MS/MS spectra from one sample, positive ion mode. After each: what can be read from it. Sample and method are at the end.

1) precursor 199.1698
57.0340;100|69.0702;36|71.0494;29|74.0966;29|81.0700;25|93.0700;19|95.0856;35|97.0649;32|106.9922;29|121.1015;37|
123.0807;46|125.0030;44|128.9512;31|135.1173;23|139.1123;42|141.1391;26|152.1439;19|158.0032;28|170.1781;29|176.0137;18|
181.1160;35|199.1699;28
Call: C12H23O2+; most likely C12H22O2 as [M+H]+. No structure assigned. Observed at 4.1 min.

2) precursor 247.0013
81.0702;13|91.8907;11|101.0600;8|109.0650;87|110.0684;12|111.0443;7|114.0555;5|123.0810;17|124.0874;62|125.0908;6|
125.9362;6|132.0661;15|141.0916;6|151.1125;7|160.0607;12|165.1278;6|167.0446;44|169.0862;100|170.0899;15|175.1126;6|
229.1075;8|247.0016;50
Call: Losses from the precursor: SO3 to 167.0446. Fragments with one fitting formula: 111.0443 C6H7O2+. Observed at 4.1 min.

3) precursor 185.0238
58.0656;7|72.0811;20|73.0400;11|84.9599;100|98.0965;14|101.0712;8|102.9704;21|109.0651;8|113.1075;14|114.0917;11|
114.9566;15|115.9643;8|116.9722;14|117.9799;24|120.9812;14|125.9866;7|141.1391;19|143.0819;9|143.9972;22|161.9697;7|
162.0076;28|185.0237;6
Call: Likely inorganic or metal-containing ion. Observed at 4.1 min.

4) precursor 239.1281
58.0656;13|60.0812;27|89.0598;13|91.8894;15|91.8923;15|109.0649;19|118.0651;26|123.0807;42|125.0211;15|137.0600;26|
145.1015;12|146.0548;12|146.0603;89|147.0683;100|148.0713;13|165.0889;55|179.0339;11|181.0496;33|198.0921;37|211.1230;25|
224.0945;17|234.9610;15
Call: Best ion formula, uncertain: C13H19O4+. A better scan would help confirm this. Observed at 4.1 min.

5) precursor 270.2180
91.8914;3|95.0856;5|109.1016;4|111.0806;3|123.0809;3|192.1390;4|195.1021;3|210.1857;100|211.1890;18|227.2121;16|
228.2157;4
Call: C14H28N3O2+; most likely C14H27N3O2 as [M+H]+. No structure assigned. Observed at 4.2 min.
Peak assignments: m/z 95.0856 C7H11+ (C7H17N3O2 lost); m/z 192.1390 C12H18NO+ (C2H10N2O lost); m/z 210.1857 C13H24NO+ (CH4N2O lost); m/z 227.2121 C13H27N2O+ (HNCO lost)

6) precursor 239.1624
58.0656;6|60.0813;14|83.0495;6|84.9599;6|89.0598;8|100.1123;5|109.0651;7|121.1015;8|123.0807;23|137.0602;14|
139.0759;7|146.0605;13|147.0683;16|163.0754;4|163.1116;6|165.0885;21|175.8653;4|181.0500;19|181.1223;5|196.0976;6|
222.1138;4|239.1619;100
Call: Fragments with one fitting formula: 100.1123 C6H14N+, 89.0598 C4H9O2+, 60.0813 C3H10N+, 58.0656 C3H8N+. Often a marker: 89.0598 (polyethylene glycol unit); isomers are possible. Observed at 4.1 min.

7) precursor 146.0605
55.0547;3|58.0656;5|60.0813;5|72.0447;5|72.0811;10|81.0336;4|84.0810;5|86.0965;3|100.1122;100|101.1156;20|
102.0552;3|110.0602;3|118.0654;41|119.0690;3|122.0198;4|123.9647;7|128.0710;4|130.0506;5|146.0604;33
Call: Ion formula C9H8NO+; adduct and structure open. Much of the strong signal is not assigned to this ion. Observed at 4.1 min.

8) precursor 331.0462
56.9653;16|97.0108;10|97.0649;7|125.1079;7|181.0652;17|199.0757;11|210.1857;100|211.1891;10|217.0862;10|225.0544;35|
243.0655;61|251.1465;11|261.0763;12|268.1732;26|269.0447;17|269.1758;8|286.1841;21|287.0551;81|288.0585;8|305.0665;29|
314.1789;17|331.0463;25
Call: Fragments with one fitting formula: 125.1079 C7H13N2+, 97.0649 C6H9O+. Observed at 4.1 min.

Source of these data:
Organism: Rattus norvegicus
Instrument: Q Exactive
Sample metadata: sex: female
Title: Nicotine Feeding Response Metabolomics
Keywords: nicotine, untargetted metabolomics
Repository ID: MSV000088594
